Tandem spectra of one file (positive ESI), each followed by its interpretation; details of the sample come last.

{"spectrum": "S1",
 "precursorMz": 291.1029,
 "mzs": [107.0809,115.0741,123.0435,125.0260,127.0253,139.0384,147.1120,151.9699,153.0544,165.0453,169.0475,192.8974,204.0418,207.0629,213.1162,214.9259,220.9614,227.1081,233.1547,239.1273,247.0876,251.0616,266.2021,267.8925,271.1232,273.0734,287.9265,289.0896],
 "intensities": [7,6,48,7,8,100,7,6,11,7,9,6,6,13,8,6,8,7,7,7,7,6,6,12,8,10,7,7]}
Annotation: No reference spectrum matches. Formula: undetermined. Fragments with one fitting formula: 153.0544 C8H9O3+. Retention 1.6 min.

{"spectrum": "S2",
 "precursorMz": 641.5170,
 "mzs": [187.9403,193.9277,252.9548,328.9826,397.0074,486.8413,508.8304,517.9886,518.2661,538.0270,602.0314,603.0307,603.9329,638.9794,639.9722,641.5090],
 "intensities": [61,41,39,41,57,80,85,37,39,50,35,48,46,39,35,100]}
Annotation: Reads as inorganic or metal-containing ion. Retention 1.6 min.

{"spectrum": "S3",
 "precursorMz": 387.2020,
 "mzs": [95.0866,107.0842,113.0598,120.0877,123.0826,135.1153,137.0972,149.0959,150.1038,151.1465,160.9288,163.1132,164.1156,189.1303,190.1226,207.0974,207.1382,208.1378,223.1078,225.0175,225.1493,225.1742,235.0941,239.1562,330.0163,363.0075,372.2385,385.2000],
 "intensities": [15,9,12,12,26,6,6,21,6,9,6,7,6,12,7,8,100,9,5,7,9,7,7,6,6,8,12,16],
 "label": ["","","C6H9O2+","","","","","C10H13O+","","","","","","","","","C13H19O2+","","","","","","","","","","",""]}
Annotation: Ion C19H31O8+, likely [M+H]+ of C19H30O8; structure open. Retention 2.2 min.

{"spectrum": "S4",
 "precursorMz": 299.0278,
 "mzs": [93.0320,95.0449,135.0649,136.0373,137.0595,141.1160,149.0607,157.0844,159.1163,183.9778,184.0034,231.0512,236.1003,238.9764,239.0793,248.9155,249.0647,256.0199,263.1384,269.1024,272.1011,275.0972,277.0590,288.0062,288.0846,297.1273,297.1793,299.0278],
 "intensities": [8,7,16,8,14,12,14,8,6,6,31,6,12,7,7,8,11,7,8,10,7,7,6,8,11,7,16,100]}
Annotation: Tentative composition C10H11N4O3S2+. A better scan would help confirm this. Retention 2.4 min.

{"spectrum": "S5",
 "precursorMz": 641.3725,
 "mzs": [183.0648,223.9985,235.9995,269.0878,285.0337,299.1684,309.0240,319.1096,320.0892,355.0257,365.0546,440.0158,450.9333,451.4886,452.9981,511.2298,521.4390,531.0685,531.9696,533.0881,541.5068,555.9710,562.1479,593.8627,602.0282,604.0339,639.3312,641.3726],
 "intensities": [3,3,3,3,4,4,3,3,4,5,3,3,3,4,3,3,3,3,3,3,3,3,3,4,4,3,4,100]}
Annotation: Tentative composition C28H58NaO14+. This ion alone may not settle the call. Retention 3.1 min.

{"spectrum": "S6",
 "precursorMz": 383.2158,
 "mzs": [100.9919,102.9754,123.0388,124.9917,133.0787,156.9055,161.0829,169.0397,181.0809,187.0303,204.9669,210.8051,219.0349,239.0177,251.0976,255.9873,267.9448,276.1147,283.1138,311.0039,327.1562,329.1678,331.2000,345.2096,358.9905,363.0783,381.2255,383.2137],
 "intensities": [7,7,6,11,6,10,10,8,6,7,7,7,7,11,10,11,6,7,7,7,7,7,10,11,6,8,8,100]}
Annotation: Tentative composition C17H32N2NaO6+. This ion alone may not settle the call. Retention 3.4 min.

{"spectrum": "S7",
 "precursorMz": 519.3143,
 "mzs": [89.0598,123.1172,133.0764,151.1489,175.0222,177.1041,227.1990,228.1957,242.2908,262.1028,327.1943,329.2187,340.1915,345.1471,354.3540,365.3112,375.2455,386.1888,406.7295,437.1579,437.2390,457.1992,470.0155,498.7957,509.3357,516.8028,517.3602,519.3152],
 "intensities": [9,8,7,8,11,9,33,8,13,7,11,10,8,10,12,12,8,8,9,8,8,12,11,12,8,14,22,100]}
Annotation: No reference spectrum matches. Formula: undetermined. Fragments with one fitting formula: 133.0764 C8H9N2+, 123.1172 C9H15+, 89.0598 C4H9O2+. Commonly read as 89.0598 (polyethylene glycol unit), though other structures fit. Retention 6.0 min.

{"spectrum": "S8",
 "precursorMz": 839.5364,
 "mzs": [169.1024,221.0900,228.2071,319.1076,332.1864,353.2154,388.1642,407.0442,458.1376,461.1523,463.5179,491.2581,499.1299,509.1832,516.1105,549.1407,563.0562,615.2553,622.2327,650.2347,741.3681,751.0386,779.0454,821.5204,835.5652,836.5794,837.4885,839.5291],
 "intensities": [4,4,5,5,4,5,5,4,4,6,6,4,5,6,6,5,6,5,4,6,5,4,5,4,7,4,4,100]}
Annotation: Tentative composition C40H80NaO16+. This ion alone may not settle the call. Retention 6.1 min.

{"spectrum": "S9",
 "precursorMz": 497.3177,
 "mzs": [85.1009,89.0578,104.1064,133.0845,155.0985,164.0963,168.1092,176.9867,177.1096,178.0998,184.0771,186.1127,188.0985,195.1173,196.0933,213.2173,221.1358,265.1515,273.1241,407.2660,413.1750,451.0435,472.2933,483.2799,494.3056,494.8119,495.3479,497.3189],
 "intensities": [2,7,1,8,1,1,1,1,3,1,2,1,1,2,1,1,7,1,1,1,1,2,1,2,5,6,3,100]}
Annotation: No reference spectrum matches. Formula: undetermined. Fragments with one fitting formula: 104.1064 C5H14NO+, 85.1009 C6H13+. Commonly read as 104.1064 (choline), though other structures fit. Retention 6.3 min.

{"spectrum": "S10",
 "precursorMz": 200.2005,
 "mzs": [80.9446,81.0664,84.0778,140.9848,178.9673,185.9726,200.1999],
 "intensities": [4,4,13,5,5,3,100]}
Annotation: Tentative composition C12H26NO+. Retention 6.3 min.

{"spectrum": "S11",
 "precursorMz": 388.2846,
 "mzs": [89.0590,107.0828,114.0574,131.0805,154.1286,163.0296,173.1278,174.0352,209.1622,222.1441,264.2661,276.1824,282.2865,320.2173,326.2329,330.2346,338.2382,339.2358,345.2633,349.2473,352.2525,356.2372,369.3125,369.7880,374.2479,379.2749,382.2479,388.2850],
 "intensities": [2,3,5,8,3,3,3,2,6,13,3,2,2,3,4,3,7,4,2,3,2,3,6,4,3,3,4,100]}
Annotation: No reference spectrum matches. Formula: undetermined. Fragments with one fitting formula: 131.0805 C5H11N2O2+, 89.0590 C4H9O2+. Commonly read as 89.0590 (polyethylene glycol unit), though other structures fit. Retention 6.7 min.

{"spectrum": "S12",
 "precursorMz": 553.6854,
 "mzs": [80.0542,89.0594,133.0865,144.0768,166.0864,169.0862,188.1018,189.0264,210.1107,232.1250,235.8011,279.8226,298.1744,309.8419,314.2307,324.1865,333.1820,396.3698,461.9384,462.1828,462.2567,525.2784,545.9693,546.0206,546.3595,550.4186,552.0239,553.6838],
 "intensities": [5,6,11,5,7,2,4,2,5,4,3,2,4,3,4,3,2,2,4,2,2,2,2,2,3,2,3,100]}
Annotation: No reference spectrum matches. Formula: undetermined. Fragments with one fitting formula: 169.0862 C9H13O3+, 166.0864 C9H12NO2+, 89.0594 C4H9O2+. Commonly read as 89.0594 (polyethylene glycol unit), though other structures fit. Retention 7.8 min.

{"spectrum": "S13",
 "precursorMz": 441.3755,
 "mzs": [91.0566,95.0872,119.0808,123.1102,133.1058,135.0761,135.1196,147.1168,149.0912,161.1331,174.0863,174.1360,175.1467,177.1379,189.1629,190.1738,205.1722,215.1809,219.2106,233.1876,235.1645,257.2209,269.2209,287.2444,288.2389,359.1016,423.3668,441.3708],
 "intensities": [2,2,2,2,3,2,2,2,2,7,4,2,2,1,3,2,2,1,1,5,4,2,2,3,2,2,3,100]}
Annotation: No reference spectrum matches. Formula: undetermined. Fragments with one fitting formula: 174.0863 C6H12N3O3+, 149.0912 C5H13N2O3+, 147.1168 C11H15+, 119.0808 C4H11N2O2+. Retention 7.9 min.

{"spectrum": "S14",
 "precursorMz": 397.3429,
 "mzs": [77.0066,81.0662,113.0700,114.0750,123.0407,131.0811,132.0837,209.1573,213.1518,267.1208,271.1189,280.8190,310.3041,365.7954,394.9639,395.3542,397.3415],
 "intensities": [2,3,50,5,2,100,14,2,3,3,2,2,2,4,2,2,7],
 "label": ["","","C5H9N2O+","","","C5H11N2O2+","","","","","","","","","","","C23H45N2O3+ precursor"]}
Annotation: Tentative composition C23H45N2O3+. Retention 8.0 min.

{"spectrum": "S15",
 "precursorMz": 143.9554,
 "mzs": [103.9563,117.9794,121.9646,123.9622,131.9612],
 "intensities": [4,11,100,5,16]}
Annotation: Reads as inorganic or metal-containing ion. Retention 10.5 min.
